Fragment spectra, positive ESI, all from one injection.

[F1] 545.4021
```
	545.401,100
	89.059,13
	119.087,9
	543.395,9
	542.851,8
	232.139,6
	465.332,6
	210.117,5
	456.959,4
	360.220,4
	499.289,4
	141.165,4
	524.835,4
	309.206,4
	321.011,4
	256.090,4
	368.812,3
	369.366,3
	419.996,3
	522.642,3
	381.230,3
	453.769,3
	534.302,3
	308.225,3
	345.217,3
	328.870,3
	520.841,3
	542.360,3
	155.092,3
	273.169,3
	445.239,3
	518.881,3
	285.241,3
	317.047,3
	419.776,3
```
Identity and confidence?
Tentative composition C30H57O8+. This scan alone may not settle the call. Retention time: 402 s.

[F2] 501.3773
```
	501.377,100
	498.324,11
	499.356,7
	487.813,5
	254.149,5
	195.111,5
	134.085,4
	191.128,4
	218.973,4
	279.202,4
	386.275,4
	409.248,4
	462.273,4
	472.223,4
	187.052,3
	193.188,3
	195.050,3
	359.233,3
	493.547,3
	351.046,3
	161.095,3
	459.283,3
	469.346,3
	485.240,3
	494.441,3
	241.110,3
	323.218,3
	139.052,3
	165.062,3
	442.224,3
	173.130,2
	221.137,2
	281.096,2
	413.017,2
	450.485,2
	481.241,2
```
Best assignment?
Tentative composition C26H54NaO7+. This scan alone may not settle the call. Retention time: 401 s.

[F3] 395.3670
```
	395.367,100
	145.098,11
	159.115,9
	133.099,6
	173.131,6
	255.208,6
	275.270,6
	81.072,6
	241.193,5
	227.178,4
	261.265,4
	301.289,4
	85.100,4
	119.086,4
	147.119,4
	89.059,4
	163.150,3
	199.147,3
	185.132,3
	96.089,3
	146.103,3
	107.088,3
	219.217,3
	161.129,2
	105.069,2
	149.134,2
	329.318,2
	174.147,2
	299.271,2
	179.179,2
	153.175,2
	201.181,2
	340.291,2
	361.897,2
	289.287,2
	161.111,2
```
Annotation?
Tentative composition C29H47+. Retention time: 413 s.

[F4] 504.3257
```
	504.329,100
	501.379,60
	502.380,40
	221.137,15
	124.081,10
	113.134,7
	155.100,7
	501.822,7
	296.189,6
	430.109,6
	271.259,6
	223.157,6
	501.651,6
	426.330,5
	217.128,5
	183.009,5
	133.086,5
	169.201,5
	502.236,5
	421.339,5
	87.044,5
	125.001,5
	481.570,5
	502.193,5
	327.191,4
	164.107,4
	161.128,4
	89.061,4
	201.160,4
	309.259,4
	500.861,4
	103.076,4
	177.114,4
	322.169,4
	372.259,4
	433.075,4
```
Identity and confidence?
Fragments with one fitting formula: 164.107 C10H14NO+, 161.128 C7H17N2O2+, 133.086 C6H13O3+, 103.076 C5H11O2+, 87.044 C4H7O2+. Retention time: 405 s.

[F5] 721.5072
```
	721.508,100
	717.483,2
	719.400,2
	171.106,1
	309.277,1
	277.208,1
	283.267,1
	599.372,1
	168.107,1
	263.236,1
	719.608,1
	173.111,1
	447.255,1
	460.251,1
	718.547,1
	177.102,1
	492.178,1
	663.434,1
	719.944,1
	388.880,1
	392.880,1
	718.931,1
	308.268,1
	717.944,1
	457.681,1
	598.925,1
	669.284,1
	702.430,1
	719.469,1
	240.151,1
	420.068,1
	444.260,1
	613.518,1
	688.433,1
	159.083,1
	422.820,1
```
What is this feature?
Tentative composition C36H74NaO12+. This ion alone may not settle the call. Retention time: 415 s.

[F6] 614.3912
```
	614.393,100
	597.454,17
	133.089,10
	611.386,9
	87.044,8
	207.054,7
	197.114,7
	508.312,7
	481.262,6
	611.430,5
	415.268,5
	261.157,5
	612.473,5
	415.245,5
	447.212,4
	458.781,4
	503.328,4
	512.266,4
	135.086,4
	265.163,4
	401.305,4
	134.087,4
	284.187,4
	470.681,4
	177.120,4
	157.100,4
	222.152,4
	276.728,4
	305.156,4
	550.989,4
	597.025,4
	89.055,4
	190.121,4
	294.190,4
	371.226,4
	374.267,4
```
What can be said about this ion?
Fragments with one fitting formula: 157.100 C12H13+, 87.044 C4H7O2+. Retention time: 402 s.

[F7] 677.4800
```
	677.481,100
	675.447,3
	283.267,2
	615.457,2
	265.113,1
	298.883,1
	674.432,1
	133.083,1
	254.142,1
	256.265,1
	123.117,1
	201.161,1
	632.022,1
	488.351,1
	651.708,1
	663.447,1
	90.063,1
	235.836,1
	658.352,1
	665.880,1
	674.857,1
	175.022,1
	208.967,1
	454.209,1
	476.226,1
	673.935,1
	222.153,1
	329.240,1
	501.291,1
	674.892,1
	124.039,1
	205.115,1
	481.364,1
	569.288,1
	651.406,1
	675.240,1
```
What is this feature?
Ion formula C34H70NaO11+; adduct and structure open. This ion alone may not settle the call. Retention time: 415 s.

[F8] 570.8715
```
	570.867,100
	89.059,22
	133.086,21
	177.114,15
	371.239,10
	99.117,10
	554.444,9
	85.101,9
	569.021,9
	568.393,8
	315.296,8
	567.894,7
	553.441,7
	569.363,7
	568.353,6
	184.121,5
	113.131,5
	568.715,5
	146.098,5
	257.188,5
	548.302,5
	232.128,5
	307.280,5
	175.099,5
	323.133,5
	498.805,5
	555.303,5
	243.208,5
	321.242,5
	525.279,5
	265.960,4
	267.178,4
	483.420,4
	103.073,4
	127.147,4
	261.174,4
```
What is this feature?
Fragments with one fitting formula: 133.086 C6H13O3+, 127.147 C9H19+, 99.117 C7H15+, 85.101 C6H13+. Retention time: 404 s.

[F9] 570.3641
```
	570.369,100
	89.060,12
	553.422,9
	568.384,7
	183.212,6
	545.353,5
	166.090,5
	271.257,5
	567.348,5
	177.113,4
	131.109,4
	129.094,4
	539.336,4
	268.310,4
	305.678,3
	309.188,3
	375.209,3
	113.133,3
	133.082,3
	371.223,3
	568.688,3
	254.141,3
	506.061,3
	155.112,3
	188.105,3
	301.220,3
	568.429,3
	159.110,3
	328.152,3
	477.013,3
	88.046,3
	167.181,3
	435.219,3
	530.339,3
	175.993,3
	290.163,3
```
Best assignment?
Fragments with one fitting formula: 113.133 C8H17+, 89.060 C4H9O2+. Retention time: 406 s.

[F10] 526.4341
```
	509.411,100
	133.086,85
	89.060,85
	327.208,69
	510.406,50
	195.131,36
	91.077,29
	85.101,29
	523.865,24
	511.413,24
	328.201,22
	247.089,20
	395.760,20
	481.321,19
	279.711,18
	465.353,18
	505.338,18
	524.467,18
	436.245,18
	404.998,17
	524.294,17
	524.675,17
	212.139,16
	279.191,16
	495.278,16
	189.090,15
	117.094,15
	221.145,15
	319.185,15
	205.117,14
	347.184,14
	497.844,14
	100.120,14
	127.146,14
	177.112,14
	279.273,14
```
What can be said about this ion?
Fragments with one fitting formula: 133.086 C6H13O3+, 89.060 C4H9O2+, 85.101 C6H13+. Retention time: 401 s.

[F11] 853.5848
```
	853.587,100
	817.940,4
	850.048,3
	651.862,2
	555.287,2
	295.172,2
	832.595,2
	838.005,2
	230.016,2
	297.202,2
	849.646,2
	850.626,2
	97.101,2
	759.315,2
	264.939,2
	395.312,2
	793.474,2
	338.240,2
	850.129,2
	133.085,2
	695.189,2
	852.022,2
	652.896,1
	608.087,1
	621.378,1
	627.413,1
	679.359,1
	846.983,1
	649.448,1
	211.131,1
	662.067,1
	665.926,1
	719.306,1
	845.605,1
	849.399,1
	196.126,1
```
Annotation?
Tentative composition C42H86NaO15+. This ion alone may not settle the call. Retention time: 410 s.

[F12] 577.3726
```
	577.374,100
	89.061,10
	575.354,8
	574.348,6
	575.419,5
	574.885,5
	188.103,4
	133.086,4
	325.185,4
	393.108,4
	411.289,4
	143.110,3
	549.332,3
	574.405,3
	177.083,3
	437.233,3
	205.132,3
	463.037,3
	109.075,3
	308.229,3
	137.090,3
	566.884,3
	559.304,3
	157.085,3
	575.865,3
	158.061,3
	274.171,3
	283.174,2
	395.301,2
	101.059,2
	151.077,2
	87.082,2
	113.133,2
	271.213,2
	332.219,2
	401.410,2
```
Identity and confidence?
Tentative composition C33H53O8+. This scan alone may not settle the call. Retention time: 414 s.

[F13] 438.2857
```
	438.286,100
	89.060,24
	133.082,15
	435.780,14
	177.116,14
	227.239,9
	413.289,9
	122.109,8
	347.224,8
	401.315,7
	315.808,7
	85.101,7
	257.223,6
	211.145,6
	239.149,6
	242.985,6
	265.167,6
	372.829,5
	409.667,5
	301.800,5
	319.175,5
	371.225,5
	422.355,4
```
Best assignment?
Fragments with one fitting formula: 89.060 C4H9O2+, 85.101 C6H13+. Retention time: 411 s.

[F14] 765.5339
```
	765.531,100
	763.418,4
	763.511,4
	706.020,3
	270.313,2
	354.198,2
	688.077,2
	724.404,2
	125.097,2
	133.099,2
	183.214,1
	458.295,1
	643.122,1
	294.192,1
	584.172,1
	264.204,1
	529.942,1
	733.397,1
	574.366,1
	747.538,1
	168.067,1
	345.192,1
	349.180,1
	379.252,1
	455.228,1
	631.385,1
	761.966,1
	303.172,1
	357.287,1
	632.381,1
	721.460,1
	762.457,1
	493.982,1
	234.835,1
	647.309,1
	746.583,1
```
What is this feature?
Tentative composition C38H78NaO13+. This ion alone may not settle the call. Retention time: 412 s.

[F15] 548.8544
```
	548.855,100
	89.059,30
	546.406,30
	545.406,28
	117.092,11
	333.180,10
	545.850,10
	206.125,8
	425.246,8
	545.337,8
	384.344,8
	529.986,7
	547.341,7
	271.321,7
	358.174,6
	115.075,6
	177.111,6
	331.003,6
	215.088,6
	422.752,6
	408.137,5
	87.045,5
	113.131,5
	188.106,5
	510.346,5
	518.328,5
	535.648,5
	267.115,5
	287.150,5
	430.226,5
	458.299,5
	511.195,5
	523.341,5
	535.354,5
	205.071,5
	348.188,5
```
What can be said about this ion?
Fragments with one fitting formula: 115.075 C6H11O2+, 89.059 C4H9O2+, 87.045 C4H7O2+. Retention time: 407 s.
